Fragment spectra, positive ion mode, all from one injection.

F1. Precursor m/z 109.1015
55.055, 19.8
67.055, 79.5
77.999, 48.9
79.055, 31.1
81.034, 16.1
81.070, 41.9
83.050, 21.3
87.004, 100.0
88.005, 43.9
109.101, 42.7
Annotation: Ion formula probably C8H13+. A better scan would help confirm this. tR 1.9 min.

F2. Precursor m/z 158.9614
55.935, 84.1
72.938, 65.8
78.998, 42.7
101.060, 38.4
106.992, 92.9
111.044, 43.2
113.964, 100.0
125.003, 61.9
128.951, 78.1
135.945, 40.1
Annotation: Reads as inorganic or metal-containing ion. tR 1.9 min.

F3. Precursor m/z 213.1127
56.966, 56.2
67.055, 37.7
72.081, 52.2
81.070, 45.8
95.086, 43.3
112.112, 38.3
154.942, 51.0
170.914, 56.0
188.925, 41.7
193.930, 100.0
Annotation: Neutral losses: C5H8O4 to 81.070, C6H10O4 to 67.055. Fragments with one fitting formula: 95.086 C7H11+, 81.070 C6H9+, 72.081 C4H10N+, 67.055 C5H7+. No formula scored well. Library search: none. tR 1.9 min.

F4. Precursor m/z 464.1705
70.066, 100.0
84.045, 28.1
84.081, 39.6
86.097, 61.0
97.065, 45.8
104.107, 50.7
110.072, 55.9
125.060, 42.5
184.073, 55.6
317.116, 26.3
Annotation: Fragments with one fitting formula: 110.072 C5H8N3+, 104.107 C5H14NO+, 97.065 C6H9O+, 86.097 C5H12N+, 84.081 C5H10N+, 84.045 C4H6NO+, 70.066 C4H8N+. Often a marker: 110.072 (histidine immonium), 104.107 (choline), 84.081 (lysine or pipecolate immonium); isomers are possible. No formula scored well. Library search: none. tR 2.1 min.

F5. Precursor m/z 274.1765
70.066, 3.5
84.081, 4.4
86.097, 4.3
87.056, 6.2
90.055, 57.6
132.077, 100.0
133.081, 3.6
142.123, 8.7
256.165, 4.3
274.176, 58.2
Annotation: Ranked ion formulas (unconfirmed): C12H24N3O4+ (90% of fragment height). If right, neutral C12H23N3O4, [M+H]+. If C12H24N3O4+: main product ions: 256.165 C12H22N3O3+, 142.123 C8H16NO+, 132.077 C4H10N3O2+, 90.055 C3H8NO2+, 87.056 C3H7N2O+, 86.097 C5H12N+, 84.081 C5H10N+. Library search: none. tR 2.1 min.

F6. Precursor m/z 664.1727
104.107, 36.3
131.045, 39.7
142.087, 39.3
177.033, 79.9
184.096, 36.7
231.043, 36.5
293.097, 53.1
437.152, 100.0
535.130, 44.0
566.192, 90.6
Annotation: Fragments with one fitting formula: 142.087 C7H12NO2+, 104.107 C5H14NO+. Often a marker: 104.107 (choline); isomers are possible. No formula scored well. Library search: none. tR 1.9 min.

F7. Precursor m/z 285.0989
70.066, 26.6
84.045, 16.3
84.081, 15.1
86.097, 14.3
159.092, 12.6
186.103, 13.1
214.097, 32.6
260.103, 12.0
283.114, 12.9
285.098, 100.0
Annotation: Fragments with one fitting formula: 159.092 C10H11N2+, 86.097 C5H12N+, 84.081 C5H10N+, 84.045 C4H6NO+, 70.066 C4H8N+. Often a marker: 159.092 (tryptophan immonium), 86.097 (leucine or isoleucine immonium), 84.081 (lysine or pipecolate immonium); isomers are possible. No formula scored well. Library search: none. tR 2.0 min.

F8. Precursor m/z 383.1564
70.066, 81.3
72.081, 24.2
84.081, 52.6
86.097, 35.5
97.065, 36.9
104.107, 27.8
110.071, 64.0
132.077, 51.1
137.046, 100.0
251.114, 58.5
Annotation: Fragments with one fitting formula: 110.071 C5H8N3+, 104.107 C5H14NO+, 97.065 C6H9O+, 86.097 C5H12N+, 84.081 C5H10N+, 72.081 C4H10N+, 70.066 C4H8N+. Often a marker: 110.071 (histidine immonium), 104.107 (choline), 84.081 (lysine or pipecolate immonium); isomers are possible. Ranked ion formulas (unconfirmed): C16H23N4O7+ (96% of fragment height). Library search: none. tR 2.0 min.

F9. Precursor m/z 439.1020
70.066, 39.9 <C4H8N+>
81.034, 26.0 <C5H5O+>
84.081, 26.7 <C5H10N+>
86.097, 46.0 <C5H12N+>
104.107, 59.7 <C5H14NO+>
110.072, 26.3 <C5H8N3+>
125.000, 17.2 <C2H6O4P+>
137.046, 30.2
184.073, 61.3
439.101, 100.0 <precursor>
Annotation: Ion formula probably C17H20N4O8P+. tR 2.0 min.
Candidates for C17H19N4O8P [M+H]+, with the chance of each: Cc1cc2nc3c(O)nc(=O)nc-3n(CC(O)C(O)C3COP(=O)(O)O3)c2cc1C (0.48); not listed (0.52)

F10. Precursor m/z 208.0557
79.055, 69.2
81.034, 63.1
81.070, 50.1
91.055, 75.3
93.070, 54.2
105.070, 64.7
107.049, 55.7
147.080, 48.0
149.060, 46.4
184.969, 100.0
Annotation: Fragments with one fitting formula: 107.049 C7H7O+, 105.070 C8H9+, 93.070 C7H9+, 91.055 C7H7+, 81.070 C6H9+, 81.034 C5H5O+, 79.055 C6H7+. Often a marker: 91.055 (benzyl or tropylium); isomers are possible. No formula scored well. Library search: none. tR 2.0 min.

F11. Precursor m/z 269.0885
69.070, 8.3 <C5H9+>
70.066, 11.5 <C4H8N+>
79.055, 8.2 <C6H7+>
81.070, 8.3 <C6H9+>
84.081, 10.3 <C5H10N+>
86.097, 9.3
136.062, 9.7
137.046, 100.0 <C5H5N4O+>
154.086, 7.9 <C8H12NO2+>
208.100, 12.2
Annotation: Ion formula probably C10H13N4O5+. tR 2.1 min.

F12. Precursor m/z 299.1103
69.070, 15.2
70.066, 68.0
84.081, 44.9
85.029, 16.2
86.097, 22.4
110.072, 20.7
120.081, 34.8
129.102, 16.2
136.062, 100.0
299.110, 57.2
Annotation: Fragments with one fitting formula: 120.081 C8H10N+, 110.072 C5H8N3+, 86.097 C5H12N+, 85.029 C4H5O2+, 84.081 C5H10N+, 70.066 C4H8N+, 69.070 C5H9+. Often a marker: 120.081 (phenylalanine immonium), 110.072 (histidine immonium), 84.081 (lysine or pipecolate immonium); isomers are possible. No formula scored well. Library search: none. tR 2.0 min.

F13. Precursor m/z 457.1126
70.066, 100.0 <C4H8N+>
72.081, 34.0 <C4H10N+>
84.081, 36.2 <C5H10N+>
86.097, 63.1 <C5H12N+>
104.107, 64.6 <C5H14NO+>
125.000, 24.1 <C2H6O4P+>
184.073, 75.9
243.087, 38.9
439.101, 53.9 <C17H20N4O8P+ (loss of H2O)>
457.111, 29.8 <precursor>
Annotation: Tentatively flavin mononucleotide, Cc1cc2nc3c(O)nc(=O)nc-3n(CC(O)C(O)C(O)COP(=O)(O)O)c2cc1C (C17H21N4O9P, [M+H]+). Likely class: Pteridines and derivatives. tR 2.1 min.
Candidates for C17H21N4O9P [M+H]+, with the chance of each: flavin mononucleotide, Cc1cc2nc3c(O)nc(=O)nc-3n(CC(O)C(O)C(O)COP(=O)(O)O)c2cc1C (0.62); not listed (0.38)

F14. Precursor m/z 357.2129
70.066, 100.0 <C4H8N+>
72.081, 12.2 <C4H10N+>
84.045, 12.1 <C4H6NO+>
84.081, 28.5 <C5H10N+>
86.097, 15.8 <C5H12N+>
132.076, 11.7 <C4H10N3O2+>
137.045, 13.1
155.081, 24.8 <C7H11N2O2+>
184.073, 14.9
357.212, 23.7 <precursor>
Annotation: Ion formula probably C16H29N4O5+. tR 1.9 min.
Candidates for C16H28N4O5 [M+H]+, with the chance of each: CCC(C)C(NC(=O)C(C)NC(=O)CNC(=O)C1CCCN1)C(=O)O (in silico) (0.11); not listed (0.89)

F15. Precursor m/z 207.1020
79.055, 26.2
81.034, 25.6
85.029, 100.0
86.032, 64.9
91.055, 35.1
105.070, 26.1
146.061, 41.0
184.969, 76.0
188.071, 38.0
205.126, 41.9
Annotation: Fragments with one fitting formula: 105.070 C8H9+, 91.055 C7H7+, 85.029 C4H5O2+, 81.034 C5H5O+, 79.055 C6H7+. Often a marker: 91.055 (benzyl or tropylium); isomers are possible. No formula scored well. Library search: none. tR 2.0 min.

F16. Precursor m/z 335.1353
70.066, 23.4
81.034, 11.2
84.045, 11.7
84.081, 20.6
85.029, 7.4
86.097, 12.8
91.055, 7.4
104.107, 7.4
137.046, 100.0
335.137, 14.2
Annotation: Fragments with one fitting formula: 104.107 C5H14NO+, 91.055 C7H7+, 86.097 C5H12N+, 85.029 C4H5O2+, 84.081 C5H10N+, 84.045 C4H6NO+, 81.034 C5H5O+, 70.066 C4H8N+. Often a marker: 84.081 (lysine or pipecolate immonium), 70.066 (proline immonium); isomers are possible. Ranked ion formulas (unconfirmed): C15H19N4O5+ (96% of fragment height). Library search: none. tR 2.0 min.

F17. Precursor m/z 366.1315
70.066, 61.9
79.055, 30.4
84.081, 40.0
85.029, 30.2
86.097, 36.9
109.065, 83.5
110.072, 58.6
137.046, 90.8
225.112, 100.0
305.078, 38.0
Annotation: Fragments with one fitting formula: 110.072 C5H8N3+, 109.065 C7H9O+, 86.097 C5H12N+, 85.029 C4H5O2+, 84.081 C5H10N+, 79.055 C6H7+, 70.066 C4H8N+. Often a marker: 110.072 (histidine immonium), 84.081 (lysine or pipecolate immonium), 70.066 (proline immonium); isomers are possible. No formula scored well. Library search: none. tR 2.0 min.

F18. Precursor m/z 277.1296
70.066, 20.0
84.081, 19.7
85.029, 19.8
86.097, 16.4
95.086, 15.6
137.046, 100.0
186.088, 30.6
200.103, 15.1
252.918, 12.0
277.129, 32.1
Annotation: Fragments with one fitting formula: 95.086 C7H11+, 86.097 C5H12N+, 85.029 C4H5O2+, 84.081 C5H10N+, 70.066 C4H8N+. Often a marker: 86.097 (leucine or isoleucine immonium), 84.081 (lysine or pipecolate immonium), 70.066 (proline immonium); isomers are possible. Ranked ion formulas (unconfirmed): C13H17N4O3+ (83% of fragment height). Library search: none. tR 2.0 min.

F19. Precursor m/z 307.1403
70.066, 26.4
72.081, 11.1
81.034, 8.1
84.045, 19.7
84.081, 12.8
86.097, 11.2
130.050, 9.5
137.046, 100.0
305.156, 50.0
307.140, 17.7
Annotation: Fragments with one fitting formula: 130.050 C5H8NO3+, 86.097 C5H12N+, 84.081 C5H10N+, 84.045 C4H6NO+, 81.034 C5H5O+, 72.081 C4H10N+, 70.066 C4H8N+. Often a marker: 84.045 (glutamate or glutamine fragment), 70.066 (proline immonium); isomers are possible. No formula scored well. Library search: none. tR 2.1 min.

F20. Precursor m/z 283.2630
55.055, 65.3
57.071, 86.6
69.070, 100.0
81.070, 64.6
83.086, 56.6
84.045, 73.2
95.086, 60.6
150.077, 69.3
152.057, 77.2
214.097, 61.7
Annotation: Fragments with one fitting formula: 95.086 C7H11+, 83.086 C6H11+, 81.070 C6H9+, 69.070 C5H9+, 57.071 C4H9+, 55.055 C4H7+. No formula scored well. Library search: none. tR 1.9 min.

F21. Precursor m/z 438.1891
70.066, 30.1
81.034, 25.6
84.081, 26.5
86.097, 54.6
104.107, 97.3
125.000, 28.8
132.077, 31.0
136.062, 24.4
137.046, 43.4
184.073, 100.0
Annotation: Fragments with one fitting formula: 104.107 C5H14NO+, 86.097 C5H12N+, 84.081 C5H10N+, 81.034 C5H5O+, 70.066 C4H8N+. Often a marker: 104.107 (choline), 84.081 (lysine or pipecolate immonium), 70.066 (proline immonium); isomers are possible. No formula scored well. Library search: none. tR 2.0 min.

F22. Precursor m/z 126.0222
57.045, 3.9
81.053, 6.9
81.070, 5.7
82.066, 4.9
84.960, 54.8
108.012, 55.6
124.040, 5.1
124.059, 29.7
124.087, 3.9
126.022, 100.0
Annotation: C2H7NO3S, seen as [M+H]+; assigned to Taurine, NCCS(=O)(=O)O. tR 1.9 min.

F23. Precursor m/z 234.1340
79.055, 40.1 <C6H7+>
81.034, 34.7 <C5H5O+>
85.029, 25.1 <C4H5O2+>
86.097, 27.5 <C5H12N+>
104.071, 100.0 <C4H10NO2+>
107.049, 33.3 <C7H7O+>
137.046, 83.0 <C4H9O5+ (loss of C6H11N)>
170.914, 40.3
193.930, 76.0
211.941, 25.9
Annotation: Ion formula probably C10H20NO5+. The call may need more than this one scan. tR 2.1 min.
Candidates for C10H19NO5 [M+H]+, with the chance of each: Methyl pantothenate, COC(=O)CCNC(=O)C(O)C(C)(C)CO (0.41); not listed (0.59)

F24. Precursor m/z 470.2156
60.081, 16.4 <C3H10N+>
70.066, 21.5 <C4H8N+>
81.034, 7.4 <C5H5O+>
84.081, 12.1 <C5H10N+>
86.097, 54.3 <C5H12N+>
104.107, 89.0 <C5H14NO+>
125.000, 28.4 <C2H6O4P+>
184.073, 100.0
420.178, 40.1 <C18H31NO8P+ (loss of CH6O2)>
421.181, 7.4
Annotation: Likely formula C19H36NO10P ([M+H]+, ion C19H37NO10P+). Likely class: Glycerophospholipids. tR 2.1 min.

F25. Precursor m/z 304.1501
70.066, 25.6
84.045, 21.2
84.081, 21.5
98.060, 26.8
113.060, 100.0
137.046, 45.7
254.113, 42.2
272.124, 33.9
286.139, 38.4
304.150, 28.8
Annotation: Neutral losses: CH4O to 272.124. Fragments with one fitting formula: 113.060 C6H9O2+, 98.060 C5H8NO+, 84.081 C5H10N+, 84.045 C4H6NO+, 70.066 C4H8N+. Often a marker: 84.081 (lysine or pipecolate immonium), 84.045 (glutamate or glutamine fragment), 70.066 (proline immonium); isomers are possible. No formula scored well. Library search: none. tR 2.0 min.

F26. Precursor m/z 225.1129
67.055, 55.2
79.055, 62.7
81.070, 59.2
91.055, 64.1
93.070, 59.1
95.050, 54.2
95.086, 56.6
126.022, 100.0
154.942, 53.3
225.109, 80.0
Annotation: Ranked ion formulas (unconfirmed): C13H13N4+ (62% of fragment height). If right, neutral C13H12N4, [M+H]+. If C13H13N4+: fragment formulas: 93.070 C7H9+, 91.055 C7H7+, 81.070 C6H9+, 79.055 C6H7+, 67.055 C5H7+. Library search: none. tR 2.0 min.

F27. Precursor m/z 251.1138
69.070, 9.0 <C5H9+>
79.055, 3.1
85.029, 2.9
97.065, 9.1 <C6H9O+>
118.086, 22.5 <C5H12NO2+>
126.022, 6.8
137.046, 100.0 <C5H5N4O+>
138.050, 4.2
175.061, 2.8
251.113, 52.7 <precursor>
Annotation: Ion formula probably C11H15N4O3+. A better scan would help confirm this. tR 1.9 min.

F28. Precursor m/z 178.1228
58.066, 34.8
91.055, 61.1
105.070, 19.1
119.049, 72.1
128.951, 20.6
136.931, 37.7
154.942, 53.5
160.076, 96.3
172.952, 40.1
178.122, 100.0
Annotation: Ion formula probably C11H16NO+. tR 2.0 min.

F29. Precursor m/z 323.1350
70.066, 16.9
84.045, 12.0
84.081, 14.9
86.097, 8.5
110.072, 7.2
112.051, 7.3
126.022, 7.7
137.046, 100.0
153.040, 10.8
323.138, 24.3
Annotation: Fragments with one fitting formula: 112.051 C4H6N3O+, 110.072 C5H8N3+, 86.097 C5H12N+, 84.081 C5H10N+, 84.045 C4H6NO+, 70.066 C4H8N+. Often a marker: 70.066 (proline immonium); isomers are possible. Ranked ion formulas (unconfirmed): C14H19N4O5+ (93% of fragment height). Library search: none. tR 2.0 min.

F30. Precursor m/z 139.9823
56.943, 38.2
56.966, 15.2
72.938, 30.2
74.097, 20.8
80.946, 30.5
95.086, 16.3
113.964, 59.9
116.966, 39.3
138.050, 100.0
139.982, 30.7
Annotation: Reads as inorganic or metal-containing ion. A better scan would help confirm this. tR 2.0 min.

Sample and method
Sample origin: Mus musculus
Mass spectrometer: Q Exactive
Study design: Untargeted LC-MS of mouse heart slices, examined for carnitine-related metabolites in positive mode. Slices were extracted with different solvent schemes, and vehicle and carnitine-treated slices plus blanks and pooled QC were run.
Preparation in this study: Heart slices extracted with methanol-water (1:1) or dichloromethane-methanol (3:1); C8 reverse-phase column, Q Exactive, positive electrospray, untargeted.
Material: heart slices
Method: C8 column, positive mode, Q Exactive
Extract: dichloromethane-methanol (3:1)
Data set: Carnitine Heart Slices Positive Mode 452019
